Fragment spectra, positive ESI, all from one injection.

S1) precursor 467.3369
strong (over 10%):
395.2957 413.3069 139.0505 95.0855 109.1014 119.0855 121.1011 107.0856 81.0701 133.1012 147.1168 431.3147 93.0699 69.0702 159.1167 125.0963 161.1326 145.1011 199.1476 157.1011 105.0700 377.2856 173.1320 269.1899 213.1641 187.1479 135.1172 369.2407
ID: Mass differences fit 2 H2O to 431.3147, 3 H2O to 413.3069. By mass alone: 173.1320 C13H17+, 161.1326 C12H17+, 159.1167 C12H15+, 157.1011 C12H13+, 147.1168 C11H15+, 145.1011 C11H13+, 139.0505 C6H7N2O2+, 135.1172 C10H15+, 133.1012 C10H13+, 125.0963 C8H13O+, 121.1011 C9H13+, 119.0855 C9H11+, 109.1014 C8H13+, 107.0856 C8H11+, 105.0700 C8H9+, 95.0855 C7H11+, 93.0699 C7H9+, 81.0701 C6H9+, 69.0702 C5H9+. It comes off at 4.1 min.

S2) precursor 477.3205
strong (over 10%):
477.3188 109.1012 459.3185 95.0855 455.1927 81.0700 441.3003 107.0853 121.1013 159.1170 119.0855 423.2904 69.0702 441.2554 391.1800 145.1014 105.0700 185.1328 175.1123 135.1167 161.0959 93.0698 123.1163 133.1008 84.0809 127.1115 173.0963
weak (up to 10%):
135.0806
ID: Mass differences fit 2 H2O to 441.3003, 3 H2O to 423.2904. By mass alone: 159.1170 C12H15+, 145.1014 C11H13+, 135.1167 C10H15+, 135.0806 C9H11O+, 133.1008 C10H13+, 123.1163 C9H15+, 121.1013 C9H13+, 119.0855 C9H11+, 109.1012 C8H13+, 107.0853 C8H11+, 105.0700 C8H9+, 95.0855 C7H11+, 93.0698 C7H9+, 84.0809 C5H10N+, 81.0700 C6H9+, 69.0702 C5H9+. Commonly read as 84.0809 (lysine or pipecolate immonium), though other structures fit. It comes off at 4.0 min.

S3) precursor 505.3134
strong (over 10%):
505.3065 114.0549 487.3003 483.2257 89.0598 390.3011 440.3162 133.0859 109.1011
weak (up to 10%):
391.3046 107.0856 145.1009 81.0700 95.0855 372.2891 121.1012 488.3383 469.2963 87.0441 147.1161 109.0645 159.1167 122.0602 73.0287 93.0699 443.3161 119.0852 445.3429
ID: By mass alone: 159.1167 C12H15+, 147.1161 C11H15+, 145.1009 C11H13+, 133.0859 C6H13O3+, 122.0602 C7H8NO+, 121.1012 C9H13+, 119.0852 C9H11+, 114.0549 C5H8NO2+, 109.1011 C8H13+, 107.0856 C8H11+, 95.0855 C7H11+, 93.0699 C7H9+, 89.0598 C4H9O2+, 87.0441 C4H7O2+, 81.0700 C6H9+, 73.0287 C3H5O2+. Commonly read as 133.0859 (polyethylene glycol unit), 89.0598 (polyethylene glycol unit), though other structures fit. It comes off at 4.1 min.

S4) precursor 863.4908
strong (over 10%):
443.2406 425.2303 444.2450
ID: Best ion formula, uncertain: C48H72NaO12+. (p = 0.83). It comes off at 4.0 min.

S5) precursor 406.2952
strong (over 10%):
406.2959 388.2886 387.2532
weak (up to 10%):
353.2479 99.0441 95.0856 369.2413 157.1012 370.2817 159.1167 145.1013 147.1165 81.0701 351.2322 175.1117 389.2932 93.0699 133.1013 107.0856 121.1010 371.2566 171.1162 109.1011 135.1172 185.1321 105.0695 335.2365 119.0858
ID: Best ion formula, uncertain: C24H40NO4+. It comes off at 3.9 min.

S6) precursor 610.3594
strong (over 10%):
610.3605 [precursor] 168.1020 [C9H14NO2+] 303.1699 [C17H23N2O3+] 108.0808 [C7H10N+] 150.0915 [C9H12NO+]
weak (up to 10%):
485.2765 [C26H37N4O5+] 126.0914 [C7H12NO+] 275.1761 [C16H23N2O2+] 293.1852 [C16H25N2O3+] 258.1603 [C15H20N3O+] 180.1022 [C10H14NO2+] 301.1539 [C17H21N2O3+] 140.0682 468.2511 83.0857 233.1658
ID: Tentatively Urobilinogen, CCC1=C(C)C(Cc2[nH]c(Cc3[nH]c(CC4NC(=O)C(C)=C4CC)c(C)c3CCC(=O)O)c(CCC(=O)O)c2C)NC1=O (C33H44N4O6, [M+NH4]+). Class: Tetrapyrroles and derivatives. (p = 0.67). It comes off at 4.0 min.
Possible structures for C33H44N4O6 [M+NH4]+ (probability): 67% Urobilinogen, CCC1=C(C)C(Cc2[nH]c(Cc3[nH]c(CC4NC(=O)C(C)=C4CC)c(C)c3CCC(=O)O)c(CCC(=O)O)c2C)NC1=O; 33% none of these

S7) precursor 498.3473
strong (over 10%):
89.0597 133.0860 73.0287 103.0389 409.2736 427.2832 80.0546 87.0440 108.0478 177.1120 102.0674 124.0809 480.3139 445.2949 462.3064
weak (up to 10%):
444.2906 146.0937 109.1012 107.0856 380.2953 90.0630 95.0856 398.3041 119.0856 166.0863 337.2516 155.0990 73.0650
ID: By mass alone: 133.0860 C6H13O3+, 119.0856 C9H11+, 109.1012 C8H13+, 107.0856 C8H11+, 103.0389 C4H7O3+, 95.0856 C7H11+, 89.0597 C4H9O2+, 87.0440 C4H7O2+, 73.0650 C4H9O+, 73.0287 C3H5O2+. Commonly read as 133.0860 (polyethylene glycol unit), 89.0597 (polyethylene glycol unit), though other structures fit. It comes off at 3.9 min.

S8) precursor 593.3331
strong (over 10%):
345.1811 [C19H25N2O4+] 593.3334 [precursor] 468.2494 [C26H34N3O5+] 470.2650 [C26H36N3O5+] 166.0863 [C9H12NO2+]
weak (up to 10%):
180.1019 [C10H14NO2+] 346.1840 469.2522 344.1725 126.0912 [C7H12NO+] 124.0758 [C7H10NO+] 81.0700 [C6H9+] 301.1543 [C17H21N2O3+] 285.1596 83.0857 471.2680 178.0862
ID: Tentatively Urobilinogen, CCC1=C(C)C(Cc2[nH]c(Cc3[nH]c(CC4NC(=O)C(C)=C4CC)c(C)c3CCC(=O)O)c(CCC(=O)O)c2C)NC1=O (C33H44N4O6, [M+H]+). Class: Tetrapyrroles and derivatives. (p = 0.54). It comes off at 3.8 min.
Possible structures for C33H44N4O6 [M+H]+ (probability): 54% Urobilinogen, CCC1=C(C)C(Cc2[nH]c(Cc3[nH]c(CC4NC(=O)C(C)=C4CC)c(C)c3CCC(=O)O)c(CCC(=O)O)c2C)NC1=O; 46% none of these

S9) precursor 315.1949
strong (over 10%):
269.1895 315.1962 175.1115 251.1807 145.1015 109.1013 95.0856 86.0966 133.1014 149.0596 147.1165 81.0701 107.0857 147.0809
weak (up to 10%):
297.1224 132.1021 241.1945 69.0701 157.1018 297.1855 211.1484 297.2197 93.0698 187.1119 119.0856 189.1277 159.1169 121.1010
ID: Mass differences fit CH2O2 to 269.1895. By mass alone: 159.1169 C12H15+, 157.1018 C12H13+, 147.1165 C11H15+, 145.1015 C11H13+, 133.1014 C10H13+, 121.1010 C9H13+, 119.0856 C9H11+, 109.1013 C8H13+, 107.0857 C8H11+, 95.0856 C7H11+, 93.0698 C7H9+, 86.0966 C5H12N+, 81.0701 C6H9+, 69.0701 C5H9+. Commonly read as 86.0966 (leucine or isoleucine immonium), though other structures fit. It comes off at 4.0 min.

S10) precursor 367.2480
strong (over 10%):
267.1742 [C19H23O+] 331.1884 268.1774 59.0496 [C3H7O+] 107.0856 [C8H11+] 349.1979 285.1837 [C19H25O2+ (C2H10O3 lost)] 95.0857 [C7H11+] 221.1315 209.1316 313.1779 211.1104 331.2245 249.1632 [C19H21+] 121.1006 [C9H13+] 147.1160 [C11H15+] 105.0695 [C8H9+] 145.1007 [C11H13+] 303.1931 157.1008 [C12H13+] 349.2383 [C21H33O4+ (H2O lost)] 81.0697 [C6H9+] 289.1790 [C18H25O3+ (C3H10O2 lost)] 183.1154 239.1413 307.1880 93.0695 [C7H9+] 131.0848 [C10H11+]
ID: [M+H]+ of C21H34O5; a weak lead is CC12CCC(O)CC1CCC1C2C(O)CC2(C)C1CCC2(O)C(=O)CO or something close to it. Class: Steroids and steroid derivatives. (p = 0.58). It comes off at 3.8 min.
Possible structures for C21H34O5 [M+H]+ (probability): 36% CC12CCC(O)CC1CCC1C2C(O)CC2(C)C1CCC2(O)C(=O)CO; 64% none of these

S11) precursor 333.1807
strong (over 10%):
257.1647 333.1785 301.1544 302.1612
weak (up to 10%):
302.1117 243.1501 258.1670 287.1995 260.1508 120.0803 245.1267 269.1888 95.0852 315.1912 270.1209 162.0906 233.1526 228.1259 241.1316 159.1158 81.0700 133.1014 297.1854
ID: Tentative formulas, best first: C18H25N2O4+ (68% of fragment height). If right, neutral C18H24N2O4, [M+H]+. Assuming C18H25N2O4+: assigned ions: 301.1544 C17H21N2O3+, 257.1647 C16H21N2O+, 243.1501 C15H19N2O+, 233.1526 C15H21O2+, 162.0906 C10H12NO+, 120.0803 C8H10N+, 95.0852 C7H11+. Mass differences fit CH4O to 301.1544. It comes off at 3.9 min.

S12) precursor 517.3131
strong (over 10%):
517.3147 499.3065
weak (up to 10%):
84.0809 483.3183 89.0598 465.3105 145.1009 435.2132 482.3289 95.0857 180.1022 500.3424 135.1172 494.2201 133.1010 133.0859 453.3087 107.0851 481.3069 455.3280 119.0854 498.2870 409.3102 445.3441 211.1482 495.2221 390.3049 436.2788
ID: By mass alone: 145.1009 C11H13+, 95.0857 C7H11+, 89.0598 C4H9O2+, 84.0809 C5H10N+. It comes off at 4.0 min.

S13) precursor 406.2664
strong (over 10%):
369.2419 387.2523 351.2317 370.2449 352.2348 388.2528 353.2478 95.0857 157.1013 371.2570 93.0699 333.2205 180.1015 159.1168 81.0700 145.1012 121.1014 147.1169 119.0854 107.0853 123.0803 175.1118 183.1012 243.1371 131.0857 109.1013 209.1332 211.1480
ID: Likely formula C24H36O5 ([M+H]+, ion C24H37O5+). Class: Steroids and steroid derivatives. The selected precursor is its M+1 isotope peak. (p = 0.84). It comes off at 4.1 min.

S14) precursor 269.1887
strong (over 10%):
269.1901 [precursor] 251.1802 [C19H23+ (H2O lost)] 175.1117 [C12H15O+ (C7H10 lost)] 228.1059 165.1149 209.1330 [C16H17+ (C3H8O lost)]
weak (up to 10%):
95.0858 [C7H11+] 195.1174 [C15H15+ (C4H10O lost)] 189.1270 [C13H17O+ (C6H8 lost)] 181.1015 [C14H13+ (C5H12O lost)] 81.0701 [C6H9+] 213.1277 [C15H17O+ (C4H8 lost)] 129.0701 [C10H9+] 145.1014 [C11H13+] 199.1116 [C14H15O+ (C5H10 lost)] 223.1495 211.1035 107.0858 [C8H11+] 169.1009 [C13H13+] 143.0857 [C11H11+] 172.0423 141.0698 [C11H9+] 157.1016 [C12H13+] 252.1816 238.1713 183.1170 [C14H15+ (C5H10O lost)] 227.1443 252.1065
ID: Composition C19H25O+; not identified further. A better scan would help confirm this. (p = 0.96). It comes off at 4.0 min.

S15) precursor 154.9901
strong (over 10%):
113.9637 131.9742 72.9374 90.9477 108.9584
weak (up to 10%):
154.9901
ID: Reads as inorganic or metal-containing ion. (p = 0.80). It comes off at 4.1 min.

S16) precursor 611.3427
strong (over 10%):
180.1019 [C10H14NO2+] 303.1696 [C17H23N2O3+] 181.1053 486.2600 [C26H36N3O6+] 304.1728 319.1650 [C17H23N2O4+] 287.1382 [C16H19N2O3+]
weak (up to 10%):
468.2498 [C26H34N3O5+] 361.1764 [C19H25N2O5+] 124.0754 [C7H10NO+] 89.0596 593.3329 [C33H45N4O6+ (H2O lost)] 344.1739 611.3482 [precursor] 288.1456 [C13H22NO6+] 259.1443 [C15H19N2O2+] 343.1648 [C19H23N2O4+] 301.1531 [C17H21N2O3+] 166.0863 [C9H12NO2+] 305.1809 126.0913 164.0708 487.2619 133.0858 182.1073
ID: Likely formula C33H46N4O7 ([M+H]+, ion C33H47N4O7+). Class: Tetrapyrroles and derivatives. (p = 0.81). It comes off at 4.2 min.

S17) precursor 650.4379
strong (over 10%):
128.0706 [C6H10NO2+] 390.3004 [C24H40NO3+] 225.1239 [C11H17N2O3+] 84.0809 [C5H10N+] 650.4413 [precursor] 243.1338 [C11H19N2O4+] 372.2892 [C24H38NO2+] 130.0864 [C6H12NO2+] 98.0602 [C5H8NO+] 116.0708 [C5H10NO2+] 504.3338 [C29H46NO6+] 147.1128 [C6H15N2O2+] 396.2899 [C26H38NO2+] 597.3936 81.0338 [C5H5O+] 615.4008 [C35H55N2O7+ (H2O + NH3 lost)] 96.0445 [C5H6NO+] 115.0864 [C5H11N2O+] 486.3206 [C29H44NO5+] 140.0686 82.0653 [C5H8N+]
weak (up to 10%):
94.0653 [C6H8N+] 585.3859 164.1070 [C10H14NO+] 70.0655 [C4H8N+] 97.0763 [C5H9N2+] 180.1017 [C10H14NO2+] 163.1228 [C10H15N2+]
ID: Best ion formula, uncertain: C35H60N3O8+. (p = 0.53). It comes off at 3.9 min.

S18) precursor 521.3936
strong (over 10%):
390.3003 [C24H40NO3+] 504.3326 431.3277 [C26H43N2O3+ (C4H10O2 lost)] 114.0550 [C5H8NO2+] 372.2901 [C24H38NO2+] 84.0809 [C5H10N+] 129.1021 [C6H13N2O+] 503.3940 130.0862 [C6H12NO2+] 147.1127 [C6H15N2O2+] 492.3329 83.0605 [C4H7N2+] 391.3039 486.3194 485.3780
weak (up to 10%):
101.0710 [C4H9N2O+] 409.2742 132.0657 [C5H10NO3+] 81.0700 [C6H9+] 159.1167 [C12H15+] 161.1327 [C12H17+] 95.0856 [C7H11+] 427.2857 121.1013 [C9H13+] 107.0855 [C8H11+] 109.1011 [C8H13+] 84.0444 [C4H6NO+] 426.3010 [C27H40NO3+ (C3H13NO2 lost)]
ID: Best ion formula, uncertain: C30H53N2O5+. Class: Steroids and steroid derivatives. (p = 0.80). It comes off at 4.1 min.
Possible structures for C30H52N2O5 [M+H]+ (probability): 15% Lys-CDCA, CC(CCC(=O)NC(CCCCN)C(=O)O)C1CCC2C3C(O)CC4CC(O)CCC4(C)C3CCC12C; 85% none of these

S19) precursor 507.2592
strong (over 10%):
171.0917 [C11H11N2+] 309.1586 [C19H21N2O2+] 180.1018 [C10H14NO2+] 483.2268 382.1765 [C21H24N3O4+] 154.0653 [C11H8N+] 235.1230 [C16H15N2+] 484.2304 507.2580 [precursor] 203.0815 [C11H11N2O2+] 308.1509 [C19H20N2O2+•] 215.0819 [C12H11N2O2+] 307.1432 [C19H19N2O2+] 434.2432 [C26H32N3O3+ (C2H3NO2 lost)]
weak (up to 10%):
126.0916 [C7H12NO+] 172.0954 249.1385 [C17H17N2+] 178.0863 [C10H12NO2+] 83.0856 [C6H11+] 465.2147 [C25H29N4O5+ (C3H6 lost)] 383.1818 401.1992 81.0700 [C6H9+] 433.2344 419.2105 95.0855 [C7H11+] 168.1019 471.3086
ID: Best ion formula, uncertain: C28H35N4O5+. (p = 0.54). It comes off at 4.0 min.

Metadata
Organism: Rattus norvegicus
Acquired on: maXis
Material: feces
Method: C18 reverse-phase LC-MS/MS, positive polarity
Project: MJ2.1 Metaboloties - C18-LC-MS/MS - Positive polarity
